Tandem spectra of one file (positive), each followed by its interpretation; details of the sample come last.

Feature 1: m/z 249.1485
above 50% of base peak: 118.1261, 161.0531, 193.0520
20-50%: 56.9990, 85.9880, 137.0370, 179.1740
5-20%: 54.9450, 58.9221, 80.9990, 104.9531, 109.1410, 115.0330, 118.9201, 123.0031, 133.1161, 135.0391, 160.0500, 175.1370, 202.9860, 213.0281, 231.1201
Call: Tentative composition C15H21O3+. Some main peaks are unassigned, so the spectrum may be mixed. Retention time: 3492 s.

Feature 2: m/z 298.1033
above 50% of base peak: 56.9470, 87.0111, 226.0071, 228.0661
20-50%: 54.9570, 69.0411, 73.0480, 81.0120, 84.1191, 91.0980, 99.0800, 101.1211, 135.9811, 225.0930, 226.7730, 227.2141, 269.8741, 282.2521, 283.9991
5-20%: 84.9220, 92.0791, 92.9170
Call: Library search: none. Formula: undetermined. Retention time: 3491 s.

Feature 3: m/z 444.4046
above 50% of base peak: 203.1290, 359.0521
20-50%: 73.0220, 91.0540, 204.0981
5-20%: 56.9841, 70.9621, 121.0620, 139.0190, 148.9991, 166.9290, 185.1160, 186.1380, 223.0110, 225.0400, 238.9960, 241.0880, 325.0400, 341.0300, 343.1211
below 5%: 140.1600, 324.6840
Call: Tentative composition C26H54NO4+. Some main peaks are unassigned, so the spectrum may be mixed. Retention time: 3495 s.

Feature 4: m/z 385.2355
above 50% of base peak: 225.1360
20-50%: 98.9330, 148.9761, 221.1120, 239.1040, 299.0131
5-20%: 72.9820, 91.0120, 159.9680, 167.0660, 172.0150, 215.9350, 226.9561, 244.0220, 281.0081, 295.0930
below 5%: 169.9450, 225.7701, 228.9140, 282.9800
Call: The ion is C22H34NaO4+. Another ion of the same compound would help confirm this. Some main peaks are unassigned, so the spectrum may be mixed. Retention time: 3494 s.

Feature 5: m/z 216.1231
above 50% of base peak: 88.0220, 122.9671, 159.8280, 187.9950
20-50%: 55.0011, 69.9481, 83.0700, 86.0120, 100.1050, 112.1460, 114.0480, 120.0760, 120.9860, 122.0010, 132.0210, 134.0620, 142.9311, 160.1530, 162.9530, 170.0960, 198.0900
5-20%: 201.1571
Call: Tentative composition C10H18NO4+. Some main peaks are unassigned, so the spectrum may be mixed. Retention time: 3485 s.

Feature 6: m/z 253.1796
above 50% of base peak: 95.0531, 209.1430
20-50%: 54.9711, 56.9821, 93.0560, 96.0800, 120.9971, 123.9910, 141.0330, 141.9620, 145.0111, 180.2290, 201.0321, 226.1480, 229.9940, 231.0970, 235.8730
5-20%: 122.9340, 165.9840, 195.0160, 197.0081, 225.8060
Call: Tentative composition C15H25O3+. Another ion of the same compound would help confirm this. Some main peaks are unassigned, so the spectrum may be mixed. Retention time: 3495 s.

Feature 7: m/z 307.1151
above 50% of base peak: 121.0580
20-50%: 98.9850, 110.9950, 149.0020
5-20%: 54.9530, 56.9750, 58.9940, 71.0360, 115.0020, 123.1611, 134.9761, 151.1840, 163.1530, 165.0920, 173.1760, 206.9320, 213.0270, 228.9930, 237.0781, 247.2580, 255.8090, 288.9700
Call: Tentative composition C14H20NaO6+. Another ion of the same compound would help confirm this. Some main peaks are unassigned, so the spectrum may be mixed. Retention time: 3492 s.

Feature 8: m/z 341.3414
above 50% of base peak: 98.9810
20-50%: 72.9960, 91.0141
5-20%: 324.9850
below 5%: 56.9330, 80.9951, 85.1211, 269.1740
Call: Tentative composition C22H45O2+. Some main peaks are unassigned, so the spectrum may be mixed. Retention time: 3491 s.

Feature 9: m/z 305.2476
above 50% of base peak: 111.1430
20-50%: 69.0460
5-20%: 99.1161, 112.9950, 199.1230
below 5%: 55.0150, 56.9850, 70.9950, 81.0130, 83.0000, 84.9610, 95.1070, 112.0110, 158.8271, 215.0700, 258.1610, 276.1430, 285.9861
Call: Tentative composition C20H33O2+. Some main peaks are unassigned, so the spectrum may be mixed. Retention time: 3488 s.

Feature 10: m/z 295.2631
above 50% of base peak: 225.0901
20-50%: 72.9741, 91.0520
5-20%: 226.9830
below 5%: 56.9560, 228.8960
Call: Likely siloxane background ion. A better scan would help confirm this. (p = 0.93). Retention time: 3493 s.

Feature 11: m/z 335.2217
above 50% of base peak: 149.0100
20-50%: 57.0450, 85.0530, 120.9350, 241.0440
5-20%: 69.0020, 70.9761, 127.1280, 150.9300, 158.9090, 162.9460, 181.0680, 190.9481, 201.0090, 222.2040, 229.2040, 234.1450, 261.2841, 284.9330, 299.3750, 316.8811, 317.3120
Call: Tentative composition C20H31O4+. A better scan would help confirm this. Retention time: 3489 s.

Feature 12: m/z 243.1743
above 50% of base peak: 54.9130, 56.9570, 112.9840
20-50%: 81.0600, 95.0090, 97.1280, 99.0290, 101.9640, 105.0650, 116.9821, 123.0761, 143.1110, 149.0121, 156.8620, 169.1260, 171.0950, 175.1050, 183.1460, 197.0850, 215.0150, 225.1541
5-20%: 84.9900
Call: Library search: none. Formula: undetermined. Retention time: 3486 s.

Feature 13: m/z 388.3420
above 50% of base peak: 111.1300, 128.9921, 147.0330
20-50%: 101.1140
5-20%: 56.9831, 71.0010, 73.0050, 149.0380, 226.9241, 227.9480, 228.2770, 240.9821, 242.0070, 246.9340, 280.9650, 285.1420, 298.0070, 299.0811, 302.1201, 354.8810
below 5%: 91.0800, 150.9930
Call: Tentative composition C22H46NO4+. A better scan would help confirm this. Some main peaks are unassigned, so the spectrum may be mixed. Retention time: 3495 s.

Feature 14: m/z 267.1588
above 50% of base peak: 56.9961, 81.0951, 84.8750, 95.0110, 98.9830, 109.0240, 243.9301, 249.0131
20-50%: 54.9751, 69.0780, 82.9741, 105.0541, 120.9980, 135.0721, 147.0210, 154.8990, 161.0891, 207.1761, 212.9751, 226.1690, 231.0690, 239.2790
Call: Tentative composition C15H23O4+. Some main peaks are unassigned, so the spectrum may be mixed. Retention time: 3495 s.

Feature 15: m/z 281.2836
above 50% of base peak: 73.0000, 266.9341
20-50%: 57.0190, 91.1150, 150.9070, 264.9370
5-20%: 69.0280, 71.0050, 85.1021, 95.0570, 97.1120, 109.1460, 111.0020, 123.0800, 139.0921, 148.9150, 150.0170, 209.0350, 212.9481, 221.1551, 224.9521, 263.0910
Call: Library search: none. Formula: undetermined. Retention time: 3495 s.

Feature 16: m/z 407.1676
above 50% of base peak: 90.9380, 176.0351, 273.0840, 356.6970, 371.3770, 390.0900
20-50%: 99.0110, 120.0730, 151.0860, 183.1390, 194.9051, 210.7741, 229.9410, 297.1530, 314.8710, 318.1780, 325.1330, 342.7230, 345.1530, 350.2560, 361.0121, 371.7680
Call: Tentative composition C19H28NaO8+. Retention time: 3492 s.

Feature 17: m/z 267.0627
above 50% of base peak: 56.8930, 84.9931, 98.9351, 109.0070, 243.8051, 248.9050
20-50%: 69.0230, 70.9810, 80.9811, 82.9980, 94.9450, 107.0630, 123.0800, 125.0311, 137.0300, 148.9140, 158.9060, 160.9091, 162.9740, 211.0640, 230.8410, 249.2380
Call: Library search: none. Formula: undetermined. Retention time: 3487 s.

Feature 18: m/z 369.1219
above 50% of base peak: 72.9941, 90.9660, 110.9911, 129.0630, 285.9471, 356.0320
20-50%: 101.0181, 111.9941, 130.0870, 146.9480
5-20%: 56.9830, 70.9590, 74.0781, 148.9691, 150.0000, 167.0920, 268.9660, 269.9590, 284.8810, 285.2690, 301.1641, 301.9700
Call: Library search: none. Formula: undetermined. Retention time: 3495 s.

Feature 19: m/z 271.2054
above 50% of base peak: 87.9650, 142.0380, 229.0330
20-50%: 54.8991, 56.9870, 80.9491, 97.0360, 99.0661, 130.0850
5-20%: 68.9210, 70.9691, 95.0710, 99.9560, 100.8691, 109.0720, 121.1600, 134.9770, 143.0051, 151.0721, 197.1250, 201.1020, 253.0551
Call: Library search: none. Formula: undetermined. Retention time: 3495 s.

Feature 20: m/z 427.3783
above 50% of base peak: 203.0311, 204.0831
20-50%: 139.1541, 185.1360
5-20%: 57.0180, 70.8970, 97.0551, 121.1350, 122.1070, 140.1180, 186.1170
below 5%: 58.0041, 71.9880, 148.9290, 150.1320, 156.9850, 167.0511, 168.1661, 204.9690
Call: The ion is C26H51O4+. A better scan would help confirm this. Some main peaks are unassigned, so the spectrum may be mixed. Retention time: 3492 s.

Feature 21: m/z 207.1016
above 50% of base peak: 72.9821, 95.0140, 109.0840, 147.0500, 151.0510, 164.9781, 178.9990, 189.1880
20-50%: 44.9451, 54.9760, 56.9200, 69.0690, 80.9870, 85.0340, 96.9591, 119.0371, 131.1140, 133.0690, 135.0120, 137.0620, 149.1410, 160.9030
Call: Tentative composition C12H15O3+. Some main peaks are unassigned, so the spectrum may be mixed. Retention time: 3488 s.

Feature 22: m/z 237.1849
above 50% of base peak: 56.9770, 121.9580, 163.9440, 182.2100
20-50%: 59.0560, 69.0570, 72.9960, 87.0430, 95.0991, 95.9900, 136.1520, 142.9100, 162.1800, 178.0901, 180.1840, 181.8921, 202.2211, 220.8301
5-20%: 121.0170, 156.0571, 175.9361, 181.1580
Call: Tentative composition C15H25O2+. Some main peaks are unassigned, so the spectrum may be mixed. Retention time: 3486 s.

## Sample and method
Sample origin: Homo sapiens
Mass spectrometer: Orbitrap Eclipse
Preparation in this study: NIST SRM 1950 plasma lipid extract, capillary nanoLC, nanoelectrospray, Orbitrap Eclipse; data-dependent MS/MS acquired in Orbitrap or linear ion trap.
Method: MS/MS in quadrupole linear ion trap
Material: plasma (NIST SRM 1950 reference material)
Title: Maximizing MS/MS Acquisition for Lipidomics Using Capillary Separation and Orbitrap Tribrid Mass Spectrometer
